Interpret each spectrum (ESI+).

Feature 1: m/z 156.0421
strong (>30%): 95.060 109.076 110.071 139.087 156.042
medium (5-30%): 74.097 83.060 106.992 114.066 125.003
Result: Unknown. Retention time: 14 s.

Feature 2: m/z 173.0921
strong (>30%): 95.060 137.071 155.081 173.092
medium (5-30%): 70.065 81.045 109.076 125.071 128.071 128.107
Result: Tentatively 4-(1H-imidazol-5-yl)butane-1,2,3-triol, OCC(O)C(O)Cc1cnc[nH]1 (C7H12N2O3, [M+H]+). (p = 0.60). Retention time: 15 s.
Structure candidates for C7H12N2O3 [M+H]+, most likely first: 4-(1H-imidazol-5-yl)butane-1,2,3-triol, OCC(O)C(O)Cc1cnc[nH]1: 0.60 | not listed: 0.40
Annotated peaks: 70.065 C4H8N+ | 81.045 C4H5N2+ | 95.060 C5H7N2+ | 109.076 C6H9N2+ | 125.071 C6H9N2O+ | 128.071 C6H10NO2+ | 137.071 C7H9N2O+ | 155.081 C7H11N2O2+ | 173.092 C7H13N2O3+ precursor

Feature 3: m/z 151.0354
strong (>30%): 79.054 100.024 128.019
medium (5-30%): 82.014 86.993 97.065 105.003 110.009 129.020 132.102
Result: Reads as magnesium adduct ion (MgC5H7N2O2+). (p = 0.79). Retention time: 15 s.

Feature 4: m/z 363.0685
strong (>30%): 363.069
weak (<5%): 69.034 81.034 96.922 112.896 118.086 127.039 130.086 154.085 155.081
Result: By mass alone: 155.081 C7H11N2O2+, 130.086 C6H12NO2+, 127.039 C6H7O3+, 118.086 C5H12NO2+, 81.034 C5H5O+, 69.034 C4H5O+. Retention time: 16 s.

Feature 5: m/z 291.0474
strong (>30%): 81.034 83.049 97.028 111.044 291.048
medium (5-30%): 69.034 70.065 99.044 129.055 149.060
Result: By mass alone: 129.055 C6H9O3+, 111.044 C6H7O2+, 99.044 C5H7O2+, 97.028 C5H5O2+, 83.049 C5H7O+, 81.034 C5H5O+, 70.065 C4H8N+, 69.034 C4H5O+. Retention time: 16 s.

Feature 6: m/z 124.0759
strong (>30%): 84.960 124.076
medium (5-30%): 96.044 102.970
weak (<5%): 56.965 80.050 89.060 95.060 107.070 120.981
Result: Composition C7H10NO+; not identified further. This scan alone may not settle the call. Retention time: 19 s.

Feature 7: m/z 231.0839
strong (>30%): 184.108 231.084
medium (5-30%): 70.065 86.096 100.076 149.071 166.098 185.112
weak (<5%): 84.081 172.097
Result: By mass alone: 166.098 C8H12N3O+, 100.076 C5H10NO+, 84.081 C5H10N+, 70.065 C4H8N+. Retention time: 19 s.

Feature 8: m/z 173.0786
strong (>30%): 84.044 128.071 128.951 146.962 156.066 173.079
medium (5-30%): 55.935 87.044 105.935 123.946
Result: Likely inorganic or metal-containing ion. This scan alone may not settle the call. (p = 0.78). Retention time: 20 s.

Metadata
Organism or sample type: Homo sapiens
Instrument: Q Exactive
Sample metadata: material: stool; clinical group: schizophrenia; method: positive mode, Q Exactive
Dataset: Schizophrenia and aging study
